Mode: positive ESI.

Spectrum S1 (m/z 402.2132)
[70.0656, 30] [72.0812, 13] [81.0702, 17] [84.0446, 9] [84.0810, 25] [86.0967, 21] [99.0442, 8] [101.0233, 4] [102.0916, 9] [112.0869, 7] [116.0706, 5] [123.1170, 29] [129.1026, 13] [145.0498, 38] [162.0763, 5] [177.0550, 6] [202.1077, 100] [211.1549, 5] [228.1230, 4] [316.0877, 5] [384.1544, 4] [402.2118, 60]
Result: Main product ions: 202.1077 C9H16NO4+, 145.0498 C6H9O4+, 70.0656 C4H8N+. C19H32NO8+; most likely C19H31NO8 as [M+H]+. No structure assigned. Likely class: Carboxylic acids and derivatives. RT 7.7 min.
Candidates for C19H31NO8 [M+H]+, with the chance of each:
- CC1(C)CC(OC(=O)CCC(=O)O)CC(C)(C)N1CCOC(=O)CCC(=O)O (in silico) (0.22)
- other (0.78)

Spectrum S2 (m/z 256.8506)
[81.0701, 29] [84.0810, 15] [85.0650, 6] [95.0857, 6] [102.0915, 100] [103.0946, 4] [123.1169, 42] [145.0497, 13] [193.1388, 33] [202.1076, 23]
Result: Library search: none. No confident formula. RT 7.6 min.

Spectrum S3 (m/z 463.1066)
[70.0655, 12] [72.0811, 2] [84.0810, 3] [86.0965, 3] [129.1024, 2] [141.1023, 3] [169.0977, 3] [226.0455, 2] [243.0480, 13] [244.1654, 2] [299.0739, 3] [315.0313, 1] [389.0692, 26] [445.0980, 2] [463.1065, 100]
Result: Ion formula probably C23H22Cl2N4NaO+. This scan alone may not settle the call. RT 7.4 min.

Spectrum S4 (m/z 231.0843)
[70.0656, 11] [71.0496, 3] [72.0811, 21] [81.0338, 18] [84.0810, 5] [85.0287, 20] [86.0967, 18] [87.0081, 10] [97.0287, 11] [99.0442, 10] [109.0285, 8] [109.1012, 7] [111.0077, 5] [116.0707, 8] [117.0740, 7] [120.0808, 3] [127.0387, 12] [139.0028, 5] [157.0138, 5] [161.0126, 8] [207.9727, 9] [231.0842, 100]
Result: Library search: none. No confident formula. Small ions: 157.0138 C6H5O5+, 84.0810 C5H10N+, 81.0338 C5H5O+, 72.0811 C4H10N+, 71.0496 C4H7O+, 70.0656 C4H8N+. Possible markers: 84.0810 (lysine or pipecolate immonium), 70.0656 (proline immonium). RT 7.4 min.

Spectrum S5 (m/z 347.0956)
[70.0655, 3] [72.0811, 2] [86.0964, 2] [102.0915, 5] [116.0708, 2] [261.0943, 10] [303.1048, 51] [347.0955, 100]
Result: C12H20NaO10+; most likely C12H20O10 as [M+Na]+. No structure assigned. RT 7.5 min.

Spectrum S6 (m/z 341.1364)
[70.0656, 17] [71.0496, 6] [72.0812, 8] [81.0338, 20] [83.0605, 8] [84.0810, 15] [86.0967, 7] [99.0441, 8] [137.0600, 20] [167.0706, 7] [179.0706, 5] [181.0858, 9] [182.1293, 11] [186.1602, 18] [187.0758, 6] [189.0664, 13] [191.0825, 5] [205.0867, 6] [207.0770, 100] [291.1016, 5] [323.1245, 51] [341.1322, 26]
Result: Fragments: 323.1245 C15H19N2O6+, 207.0770 C10H11N2O3+, 137.0600 C8H9O2+, 84.0810 C5H10N+, 81.0338 C5H5O+, 70.0656 C4H8N+. Ion formula probably C15H21N2O7+. RT 7.7 min.
Candidates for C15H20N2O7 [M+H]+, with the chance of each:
- Cc1cc2[nH]c(=O)c(=O)n(CC(O)C(O)C(O)CO)c2cc1CO (in silico) (0.12)
- other (0.88)

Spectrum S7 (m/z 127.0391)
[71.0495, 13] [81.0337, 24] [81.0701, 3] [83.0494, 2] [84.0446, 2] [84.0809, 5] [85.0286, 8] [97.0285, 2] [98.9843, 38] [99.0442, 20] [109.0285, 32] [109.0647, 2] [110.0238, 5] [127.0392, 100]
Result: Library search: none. No confident formula. Neutral losses: H2O to 109.0285, CO to 99.0442, C2H2O to 85.0286, CH2O2 to 81.0337. Small ions: 109.0285 C6H5O2+, 99.0442 C5H7O2+, 97.0285 C5H5O2+, 85.0286 C4H5O2+, 83.0494 C5H7O+, 81.0337 C5H5O+, 71.0495 C4H7O+. RT 7.5 min.

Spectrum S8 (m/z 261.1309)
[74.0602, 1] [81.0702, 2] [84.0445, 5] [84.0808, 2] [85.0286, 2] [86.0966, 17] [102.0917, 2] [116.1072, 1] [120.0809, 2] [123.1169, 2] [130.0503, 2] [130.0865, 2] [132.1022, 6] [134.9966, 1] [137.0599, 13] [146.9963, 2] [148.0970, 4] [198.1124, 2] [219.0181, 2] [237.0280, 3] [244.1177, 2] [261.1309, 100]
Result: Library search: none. No confident formula. Small ions: 132.1022 C6H14NO2+, 130.0865 C6H12NO2+, 123.1169 C9H15+, 102.0917 C5H12NO+, 86.0966 C5H12N+, 84.0808 C5H10N+, 84.0445 C4H6NO+, 81.0702 C6H9+. Possible markers: 86.0966 (leucine or isoleucine immonium), 84.0445 (glutamate or glutamine fragment). RT 7.7 min.

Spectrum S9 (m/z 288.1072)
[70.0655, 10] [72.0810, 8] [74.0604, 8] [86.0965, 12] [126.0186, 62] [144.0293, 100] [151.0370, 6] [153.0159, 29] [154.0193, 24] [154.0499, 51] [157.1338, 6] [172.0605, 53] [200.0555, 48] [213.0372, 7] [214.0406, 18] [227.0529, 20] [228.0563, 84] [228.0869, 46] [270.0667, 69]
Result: Ion formula probably C12H18NO7+. This ion alone may not settle the call. RT 7.6 min.

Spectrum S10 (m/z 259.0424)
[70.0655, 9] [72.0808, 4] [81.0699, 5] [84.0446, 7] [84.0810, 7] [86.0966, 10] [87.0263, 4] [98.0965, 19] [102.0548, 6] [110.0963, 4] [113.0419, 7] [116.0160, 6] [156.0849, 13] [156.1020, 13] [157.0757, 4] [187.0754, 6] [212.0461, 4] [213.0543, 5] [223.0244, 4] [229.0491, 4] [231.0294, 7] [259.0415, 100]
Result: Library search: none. No confident formula. Small ions: 84.0446 C4H6NO+. Possible markers: 84.0446 (glutamate or glutamine fragment). RT 7.6 min.

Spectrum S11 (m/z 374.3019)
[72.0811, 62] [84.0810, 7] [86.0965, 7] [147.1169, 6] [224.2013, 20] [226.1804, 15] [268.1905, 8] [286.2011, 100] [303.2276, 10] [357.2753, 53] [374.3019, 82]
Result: Fragment formulas: 286.2011 C15H28NO4+, 72.0811 C4H10N+. C19H40N3O4+; most likely C19H39N3O4 as [M+H]+. No structure assigned. RT 7.6 min.

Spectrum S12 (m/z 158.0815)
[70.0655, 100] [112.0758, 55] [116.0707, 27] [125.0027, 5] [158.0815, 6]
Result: Likely N-acetylproline, CC(=O)N1CCCC1C(=O)O (C7H11NO3, [M+H]+). Likely class: Carboxylic acids and derivatives. RT 7.4 min.
Candidates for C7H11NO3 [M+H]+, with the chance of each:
- N-acetylproline, CC(=O)N1CCCC1C(=O)O (0.78)
- 2-acetamidopent-4-enoic acid, C=CCC(NC(C)=O)C(=O)O (0.03)
- other (0.19)

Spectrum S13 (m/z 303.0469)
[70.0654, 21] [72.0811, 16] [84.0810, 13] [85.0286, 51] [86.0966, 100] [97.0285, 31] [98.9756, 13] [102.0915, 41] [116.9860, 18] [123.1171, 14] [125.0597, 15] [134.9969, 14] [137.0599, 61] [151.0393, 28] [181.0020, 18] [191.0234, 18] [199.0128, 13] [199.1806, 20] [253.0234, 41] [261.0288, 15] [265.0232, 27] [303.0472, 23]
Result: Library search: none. Tentative formulas, best first: C11H15N2O4S2+ (score 0.26, explains 71%). Small ions: 125.0597 C7H9O2+, 102.0915 C5H12NO+, 97.0285 C5H5O2+, 86.0966 C5H12N+, 85.0286 C4H5O2+, 84.0810 C5H10N+, 72.0811 C4H10N+, 70.0654 C4H8N+. Possible markers: 86.0966 (leucine or isoleucine immonium), 70.0654 (proline immonium). RT 7.6 min.

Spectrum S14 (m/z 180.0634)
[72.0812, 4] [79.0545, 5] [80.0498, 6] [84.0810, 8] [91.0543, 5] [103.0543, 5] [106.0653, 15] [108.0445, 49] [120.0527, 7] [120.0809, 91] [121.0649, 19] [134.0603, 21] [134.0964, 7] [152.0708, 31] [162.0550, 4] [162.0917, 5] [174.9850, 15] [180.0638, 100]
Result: Ion formula C7H11NNaO3+; adduct and structure open. This ion alone may not settle the call. RT 7.4 min.

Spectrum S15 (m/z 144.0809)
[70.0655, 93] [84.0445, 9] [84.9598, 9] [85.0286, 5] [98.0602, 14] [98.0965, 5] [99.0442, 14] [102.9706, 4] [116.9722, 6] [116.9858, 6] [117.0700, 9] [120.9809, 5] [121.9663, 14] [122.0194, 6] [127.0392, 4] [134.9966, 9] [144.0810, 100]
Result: Ion formula C10H10N+; adduct and structure open. RT 7.5 min.

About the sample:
Study organism: Solanum lycopersicum
MS platform: Q Exactive
Study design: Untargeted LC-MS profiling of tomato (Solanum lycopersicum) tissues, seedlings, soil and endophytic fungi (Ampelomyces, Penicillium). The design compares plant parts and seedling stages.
Material: soil
Extract: methanol-water (1:1)
Method: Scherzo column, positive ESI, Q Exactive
Title: Tomato Endophyte Positive Mode
